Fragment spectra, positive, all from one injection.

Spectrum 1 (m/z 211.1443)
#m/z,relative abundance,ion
55.055,6,C4H7+
70.066,5,C4H8N+
80.886,5,
89.042,5,
111.092,28,C6H11N2+
122.875,5,
165.055,8,
166.050,6,
193.099,7,
211.144,100,C11H19N2O2+ (precursor)
ID: Best ion formula, uncertain: C11H19N2O2+. Confidence 0.71. Eluted at 0.9 min.

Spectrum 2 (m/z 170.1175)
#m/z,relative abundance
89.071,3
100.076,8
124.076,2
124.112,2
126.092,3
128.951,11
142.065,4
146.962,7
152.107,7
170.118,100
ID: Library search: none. No formula scored well. Precursor loses H2O to 152.107, CH2O2 to 124.112, C2H6O to 124.076. Low-mass fragments fit 152.107 C9H14NO+, 126.092 C7H12NO+, 124.112 C8H14N+, 124.076 C7H10NO+, 100.076 C5H10NO+. Eluted at 1.9 min.

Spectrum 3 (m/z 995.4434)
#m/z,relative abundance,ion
159.117,3,
213.164,5,C16H21+
337.252,5,C24H33O+
355.264,100,
356.267,39,
373.274,72,C24H37O3+
374.277,30,
391.285,4,
408.312,8,
409.313,4,
ID: Best ion formula, uncertain: C48H76NaO16S2+. This ion alone may not settle the call. Confidence 0.58. Eluted at 4.2 min.

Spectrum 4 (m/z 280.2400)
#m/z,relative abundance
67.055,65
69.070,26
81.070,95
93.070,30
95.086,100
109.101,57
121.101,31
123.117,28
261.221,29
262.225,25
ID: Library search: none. No formula scored well. Low-mass fragments fit 123.117 C9H15+, 121.101 C9H13+, 109.101 C8H13+, 95.086 C7H11+, 93.070 C7H9+, 81.070 C6H9+, 69.070 C5H9+, 67.055 C5H7+. Eluted at 5.0 min.

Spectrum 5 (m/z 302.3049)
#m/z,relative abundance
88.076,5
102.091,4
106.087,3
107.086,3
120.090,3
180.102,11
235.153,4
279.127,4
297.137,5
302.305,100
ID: Best ion formula, uncertain: C18H40NO2+. Eluted at 5.7 min.

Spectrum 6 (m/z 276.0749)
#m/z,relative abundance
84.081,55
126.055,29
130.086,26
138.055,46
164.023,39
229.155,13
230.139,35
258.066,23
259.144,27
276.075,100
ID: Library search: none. No formula scored well. Precursor loses H2O to 258.066. Low-mass fragments fit 138.055 C7H8NO2+, 130.086 C6H12NO2+, 126.055 C6H8NO2+, 84.081 C5H10N+. Eluted at 0.6 min.

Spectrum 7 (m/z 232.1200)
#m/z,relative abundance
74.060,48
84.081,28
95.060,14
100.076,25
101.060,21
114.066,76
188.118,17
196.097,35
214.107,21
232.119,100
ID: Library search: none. No formula scored well. Low-mass fragments fit 114.066 C4H8N3O+, 101.060 C5H9O2+, 100.076 C5H10NO+, 95.060 C5H7N2+, 84.081 C5H10N+, 74.060 C3H8NO+. Eluted at 0.6 min.

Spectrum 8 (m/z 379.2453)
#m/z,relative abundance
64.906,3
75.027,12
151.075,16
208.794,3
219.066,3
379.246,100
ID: Best ion formula, uncertain: C20H36NaO5+. This ion alone may not settle the call. Eluted at 5.4 min.

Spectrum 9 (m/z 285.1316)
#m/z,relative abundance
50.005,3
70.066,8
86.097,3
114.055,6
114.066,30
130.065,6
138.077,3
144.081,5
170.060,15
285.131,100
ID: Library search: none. No formula scored well. Low-mass fragments fit 144.081 C10H10N+, 130.065 C9H8N+, 114.066 C4H8N3O+, 114.055 C5H8NO2+, 86.097 C5H12N+, 70.066 C4H8N+. Eluted at 2.5 min.

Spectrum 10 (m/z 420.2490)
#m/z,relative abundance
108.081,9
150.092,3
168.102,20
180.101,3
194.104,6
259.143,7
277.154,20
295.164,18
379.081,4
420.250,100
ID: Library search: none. Ranked ion formulas (unconfirmed): C22H34N3O5+ (score 0.52, explains 76%). Top candidate: [M+H]+ of C22H33N3O5. Under C22H34N3O5+: fragment formulas: 295.164 C15H23N2O4+, 277.154 C15H21N2O3+, 259.143 C15H19N2O2+, 180.101 C10H14NO2+, 168.102 C9H14NO2+, 150.092 C9H12NO+, 108.081 C7H10N+. Eluted at 3.3 min.

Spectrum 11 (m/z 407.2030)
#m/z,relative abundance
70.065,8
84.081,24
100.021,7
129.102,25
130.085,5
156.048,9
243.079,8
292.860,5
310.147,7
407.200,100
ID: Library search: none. Ranked ion formulas (unconfirmed): C18H35N2O4S2+ (score 0.12, explains 69%). Low-mass fragments fit 129.102 C6H13N2O+, 84.081 C5H10N+, 70.065 C4H8N+. Eluted at 2.5 min.

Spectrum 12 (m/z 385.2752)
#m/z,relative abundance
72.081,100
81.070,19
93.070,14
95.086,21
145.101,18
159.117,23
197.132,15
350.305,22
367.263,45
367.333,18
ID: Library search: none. No formula scored well. Low-mass fragments fit 159.117 C12H15+, 145.101 C11H13+, 95.086 C7H11+, 93.070 C7H9+, 81.070 C6H9+, 72.081 C4H10N+. Eluted at 4.4 min.

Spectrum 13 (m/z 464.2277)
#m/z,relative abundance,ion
84.081,12,
101.060,27,C5H9O2+
118.086,100,
123.044,27,C7H7O2+
137.060,57,C8H9O2+
149.060,38,C9H9O2+
163.075,16,C10H11O2+
175.075,13,C11H11O2+
187.075,14,C12H11O2+
311.128,59,
ID: Best ion formula, uncertain: C24H34NO8+. Confidence 0.74. Eluted at 2.3 min.

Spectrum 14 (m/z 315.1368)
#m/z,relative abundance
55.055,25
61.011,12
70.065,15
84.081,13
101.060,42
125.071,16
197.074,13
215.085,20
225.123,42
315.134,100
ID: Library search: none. Ranked ion formulas (unconfirmed): C14H23N2O4S+ (score 0.50, explains 91%). Top candidate: [M+H]+ of C14H22N2O4S. Under C14H23N2O4S+: peaks explained: 225.123 C11H17N2O3+, 215.085 C9H15N2O2S+, 197.074 C9H13N2OS+, 125.071 C6H9N2O+, 101.060 C5H9O2+, 84.081 C5H10N+, 70.065 C4H8N+, 61.011 C2H5S+, 55.055 C4H7+. Eluted at 0.5 min.

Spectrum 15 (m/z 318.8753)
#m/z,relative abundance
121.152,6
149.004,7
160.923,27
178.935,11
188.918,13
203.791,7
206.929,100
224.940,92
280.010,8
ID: Likely inorganic or metal-containing ion. Confidence 0.80. Eluted at 12.1 min.

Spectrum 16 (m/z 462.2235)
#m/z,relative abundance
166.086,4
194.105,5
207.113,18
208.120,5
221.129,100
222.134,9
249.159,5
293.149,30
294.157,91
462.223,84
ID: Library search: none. Ranked ion formulas (unconfirmed): C23H32N3O7+ (score 0.65, explains 89%). Top candidate: [M+H]+ of C23H31N3O7. Under C23H32N3O7+: fragment formulas: 293.149 C15H21N2O4+, 249.159 C14H21N2O2+, 221.129 C12H17N2O2+, 207.113 C11H15N2O2+. Eluted at 2.7 min.

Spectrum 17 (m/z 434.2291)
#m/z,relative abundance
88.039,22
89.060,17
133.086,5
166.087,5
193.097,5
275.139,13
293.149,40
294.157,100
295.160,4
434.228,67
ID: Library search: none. Ranked ion formulas (unconfirmed): C22H32N3O6+ (score 0.09, explains 73%). Low-mass fragments fit 166.087 C9H12NO2+, 133.086 C6H13O3+, 89.060 C4H9O2+, 88.039 C3H6NO2+. Eluted at 2.6 min.

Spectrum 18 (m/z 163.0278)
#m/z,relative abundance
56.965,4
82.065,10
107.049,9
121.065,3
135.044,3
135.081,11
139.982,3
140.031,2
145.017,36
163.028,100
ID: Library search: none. No formula scored well. Precursor loses H2O to 145.017. Low-mass fragments fit 82.065 C5H8N+. Eluted at 1.1 min.

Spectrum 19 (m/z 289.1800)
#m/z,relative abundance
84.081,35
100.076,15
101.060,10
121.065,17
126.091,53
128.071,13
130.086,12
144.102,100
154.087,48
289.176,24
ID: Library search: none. No formula scored well. Low-mass fragments fit 126.091 C7H12NO+, 121.065 C8H9O+, 101.060 C5H9O2+, 100.076 C5H10NO+, 84.081 C5H10N+. Eluted at 0.5 min.

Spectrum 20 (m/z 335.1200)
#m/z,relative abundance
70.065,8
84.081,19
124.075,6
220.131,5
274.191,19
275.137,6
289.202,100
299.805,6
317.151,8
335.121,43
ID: Best ion formula, uncertain: C14H20N2NaO6+. This ion alone may not settle the call. Eluted at 2.3 min.

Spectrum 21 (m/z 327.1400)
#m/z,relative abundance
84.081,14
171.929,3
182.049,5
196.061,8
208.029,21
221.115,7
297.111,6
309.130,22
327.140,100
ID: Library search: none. No formula scored well. Precursor loses H2O to 309.130. Low-mass fragments fit 84.081 C5H10N+. Eluted at 2.5 min.

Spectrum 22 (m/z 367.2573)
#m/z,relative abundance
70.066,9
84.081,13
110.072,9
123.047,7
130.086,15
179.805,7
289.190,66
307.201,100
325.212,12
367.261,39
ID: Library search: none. Ranked ion formulas (unconfirmed): C20H35N2O4+ (score 0.40, explains 67%). Low-mass fragments fit 110.072 C5H8N3+, 84.081 C5H10N+, 70.066 C4H8N+. Eluted at 2.5 min.

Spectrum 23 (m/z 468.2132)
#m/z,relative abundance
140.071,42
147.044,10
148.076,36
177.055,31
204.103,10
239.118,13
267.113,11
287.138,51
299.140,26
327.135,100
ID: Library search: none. Ranked ion formulas (unconfirmed): C25H30N3O6+ (score 0.29, explains 87%). Low-mass fragments fit 140.071 C7H10NO2+. Eluted at 3.1 min.

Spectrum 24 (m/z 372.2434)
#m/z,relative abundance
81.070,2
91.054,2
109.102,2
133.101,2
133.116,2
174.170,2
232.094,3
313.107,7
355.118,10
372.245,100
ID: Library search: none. No formula scored well. Low-mass fragments fit 133.101 C10H13+, 91.054 C7H7+, 81.070 C6H9+. Eluted at 3.6 min.

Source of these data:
Species: Mus musculus
Instrument: Q Exactive
Sample: latitude and longitude as deposited: 40.10 N, 107.25 W; material: feces; setting: normal light:dark cycle; treatment: vehicle (borate-buffered saline); method: C18 reverse phase, positive mode, Q Exactive; strain: C57BL/6N; social defeat: SD; time: day -1
Project: ONR Primary - Stool
Repository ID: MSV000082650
